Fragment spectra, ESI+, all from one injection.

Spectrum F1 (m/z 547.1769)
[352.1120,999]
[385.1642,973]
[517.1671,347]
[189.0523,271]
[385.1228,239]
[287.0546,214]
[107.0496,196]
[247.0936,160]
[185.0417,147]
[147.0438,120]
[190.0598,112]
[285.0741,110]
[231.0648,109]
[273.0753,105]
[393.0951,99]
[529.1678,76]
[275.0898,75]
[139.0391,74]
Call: Ion formula probably C25H32NaO12+. This scan alone may not settle the call. It comes off at 4.3 min.
Annotated peaks: 529.1678: C25H30NaO11+ (H2O lost) | 517.1671: C24H30NaO11+ (CH2O lost) | 352.1120: C15H21NaO8+• | 287.0546: C15H11O6+ | 285.0741: C14H14NaO5+ | 275.0898: C13H16NaO5+ | 273.0753: C15H13O5+ | 247.0936: C12H16NaO4+ | 231.0648: C13H11O4+ | 190.0598: C9H11NaO3+• | 189.0523: C9H10NaO3+ | 185.0417: C6H10NaO5+ | 147.0438: C9H7O2+ | 139.0391: C7H7O3+ | 107.0496: C7H7O+

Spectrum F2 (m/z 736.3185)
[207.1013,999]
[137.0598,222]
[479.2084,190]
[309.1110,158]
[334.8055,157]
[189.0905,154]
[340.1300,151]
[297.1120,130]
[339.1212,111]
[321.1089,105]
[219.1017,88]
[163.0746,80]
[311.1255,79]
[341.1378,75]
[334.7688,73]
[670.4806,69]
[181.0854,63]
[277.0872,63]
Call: Ion formula probably C36H50NO15+. It comes off at 4.4 min.
Annotated peaks: 479.2084: C28H31O7+ | 341.1378: C20H21O5+ | 340.1300: C20H20O5+• | 339.1212: C20H19O5+ | 309.1110: C19H17O4+ | 297.1120: C18H17O4+ | 277.0872: C18H13O3+ | 219.1017: C13H15O3+ | 207.1013: C12H15O3+ | 189.0905: C12H13O2+ | 181.0854: C10H13O3+ | 163.0746: C10H11O2+ | 137.0598: C8H9O2+

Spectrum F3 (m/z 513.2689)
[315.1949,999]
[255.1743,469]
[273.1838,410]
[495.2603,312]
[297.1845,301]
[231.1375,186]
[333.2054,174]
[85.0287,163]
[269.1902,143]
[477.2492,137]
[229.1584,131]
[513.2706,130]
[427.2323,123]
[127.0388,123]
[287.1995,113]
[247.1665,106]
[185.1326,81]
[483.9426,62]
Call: Ion formula probably C26H41O10+. It comes off at 4.4 min.
Annotated peaks: 513.2706: C26H41O10+ precursor | 495.2603: C26H39O9+ (H2O lost) | 477.2492: C26H37O8+ (2 H2O lost) | 427.2323: C22H35O8+ (C4H6O2 lost) | 333.2054: C20H29O4+ | 315.1949: C20H27O3+ | 287.1995: C19H27O2+ | 273.1838: C18H25O2+ | 269.1902: C19H25O+ | 255.1743: C18H23O+ | 231.1375: C15H19O2+ | 229.1584: C16H21O+ | 185.1326: C14H17+ | 127.0388: C6H7O3+ | 85.0287: C4H5O2+

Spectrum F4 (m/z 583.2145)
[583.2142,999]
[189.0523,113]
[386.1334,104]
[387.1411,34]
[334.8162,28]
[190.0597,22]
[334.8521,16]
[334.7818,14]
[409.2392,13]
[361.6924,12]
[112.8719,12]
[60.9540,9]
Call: Ion formula probably C29H36NaO11+. It comes off at 4.5 min.
Annotated peaks: 583.2142: C29H36NaO11+ precursor | 409.2392: C26H33O4+ | 387.1411: C19H24NaO7+ | 386.1334: C19H23NaO7+• | 190.0597: C9H11NaO3+• | 189.0523: C9H10NaO3+

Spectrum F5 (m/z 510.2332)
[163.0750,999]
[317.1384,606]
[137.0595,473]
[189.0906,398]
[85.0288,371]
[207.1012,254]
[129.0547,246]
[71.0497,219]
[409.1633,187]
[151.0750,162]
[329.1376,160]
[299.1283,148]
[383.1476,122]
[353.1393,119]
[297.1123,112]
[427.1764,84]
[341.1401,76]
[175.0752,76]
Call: [M+NH4]+ of C25H32O10; a weak lead is Massonianoside B, COc1cc(C2Oc3c(O)cc(CCCO)cc3C2CO)ccc1OC1OC(C)C(O)C(O)C1O or something close to it. It comes off at 4.5 min.
Possible structures for C25H32O10 [M+NH4]+ (probability): Massonianoside B, COc1cc(C2Oc3c(O)cc(CCCO)cc3C2CO)ccc1OC1OC(C)C(O)C(O)C1O, p=52% | COc1cc(C2Oc3cc(CCCO)ccc3OC2COC2OC(C)C(O)C(O)C2O)ccc1O, p=5% | COc1cc(C2Oc3c(O)cc(CCCO)cc3C2COC2OC(C)C(O)C(O)C2O)ccc1O, p=4% | none of these, p=39%
Annotated peaks: 427.1764: C24H27O7+ (CH9NO3 lost) | 409.1633: C24H25O6+ | 383.1476: C22H23O6+ | 329.1376: C19H21O5+ | 317.1384: C18H21O5+ | 299.1283: C18H19O4+ | 207.1012: C12H15O3+ | 189.0906: C12H13O2+ | 175.0752: C11H11O2+ | 163.0750: C10H11O2+ | 151.0750: C9H11O2+ | 137.0595: C8H9O2+ | 129.0547: C6H9O3+ | 85.0288: C4H5O2+ | 71.0497: C4H7O+

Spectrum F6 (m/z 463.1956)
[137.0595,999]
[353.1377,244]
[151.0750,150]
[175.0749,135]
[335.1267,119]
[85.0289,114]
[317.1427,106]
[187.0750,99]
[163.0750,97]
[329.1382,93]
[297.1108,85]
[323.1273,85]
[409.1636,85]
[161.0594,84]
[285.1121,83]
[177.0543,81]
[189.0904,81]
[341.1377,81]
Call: Ion formula probably C24H31O9+. It comes off at 4.5 min.
Annotated peaks: 409.1636: C24H25O6+ (3 H2O lost) | 353.1377: C21H21O5+ | 341.1377: C20H21O5+ | 335.1267: C21H19O4+ | 329.1382: C19H21O5+ | 285.1121: C17H17O4+ | 189.0904: C12H13O2+ | 187.0750: C12H11O2+ | 177.0543: C10H9O3+ | 175.0749: C11H11O2+ | 163.0750: C10H11O2+ | 161.0594: C10H9O2+ | 151.0750: C9H11O2+ | 137.0595: C8H9O2+ | 85.0289: C4H5O2+

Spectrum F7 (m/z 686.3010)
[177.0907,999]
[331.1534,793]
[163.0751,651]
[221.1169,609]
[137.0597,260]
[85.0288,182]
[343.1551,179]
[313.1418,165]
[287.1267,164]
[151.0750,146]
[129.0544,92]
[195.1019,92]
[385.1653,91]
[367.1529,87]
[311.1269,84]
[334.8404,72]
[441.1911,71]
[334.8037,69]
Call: [M+NH4]+ of C32H44O15; a weak lead is COc1cc(C2Oc3c(OC)cc(CCCOC4OC(CO)C(O)C(O)C4O)cc3C2COC2OC(C)C(O)C(O)C2O)ccc1O or something close to it. Likely class: 2-arylbenzofuran flavonoids. It comes off at 4.6 min.
Possible structures for C32H44O15 [M+NH4]+ (probability): COc1cc(C2Oc3c(OC)cc(CCCO)cc3C2COC2OC(COC3OC(C)C(O)C(O)C3O)C(O)C(O)C2O)ccc1O, p=18% | COc1cc(C2Oc3c(OC)cc(CCCOC4OC(CO)C(O)C(O)C4O)cc3C2COC2OC(C)C(O)C(O)C2O)ccc1O, p=14% | COc1cc(C2Oc3c(OC)cc(CCCO)cc3C2COC2OC(CO)C(O)C(O)C2O)ccc1OC1OC(C)C(O)C(O)C1O (in silico), p=6% | none of these, p=62%
Annotated peaks: 385.1653: C22H25O6+ | 367.1529: C22H23O5+ | 343.1551: C20H23O5+ | 331.1534: C19H23O5+ | 311.1269: C19H19O4+ | 287.1267: C17H19O4+ | 221.1169: C13H17O3+ | 195.1019: C11H15O3+ | 177.0907: C11H13O2+ | 163.0751: C10H11O2+ | 151.0750: C9H11O2+ | 137.0597: C8H9O2+ | 129.0544: C6H9O3+ | 85.0288: C4H5O2+

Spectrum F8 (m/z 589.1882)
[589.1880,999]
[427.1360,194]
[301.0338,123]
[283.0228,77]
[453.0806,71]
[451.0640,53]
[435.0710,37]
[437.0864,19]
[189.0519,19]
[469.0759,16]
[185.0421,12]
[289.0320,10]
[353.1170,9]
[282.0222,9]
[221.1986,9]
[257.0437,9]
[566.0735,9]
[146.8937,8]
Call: Ion C27H34NaO13+, likely [M+Na]+ of C27H34O13; structure open. This scan alone may not settle the call. It comes off at 4.6 min.
Annotated peaks: 589.1880: C27H34NaO13+ precursor | 427.1360: C21H24NaO8+ | 353.1170: C24H17O3+ | 301.0338: C15H9O7+ | 289.0320: C12H10NaO7+ | 189.0519: C9H10NaO3+ | 185.0421: C6H10NaO5+

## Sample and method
Organism or sample type: Thuja occidentalis
Mass spectrometer: Orbitrap Fusion
Study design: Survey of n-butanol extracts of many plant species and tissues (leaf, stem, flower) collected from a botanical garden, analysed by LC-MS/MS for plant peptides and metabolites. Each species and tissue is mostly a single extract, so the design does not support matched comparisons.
Setting: botanical garden, adult live plants
Material: stem
Study: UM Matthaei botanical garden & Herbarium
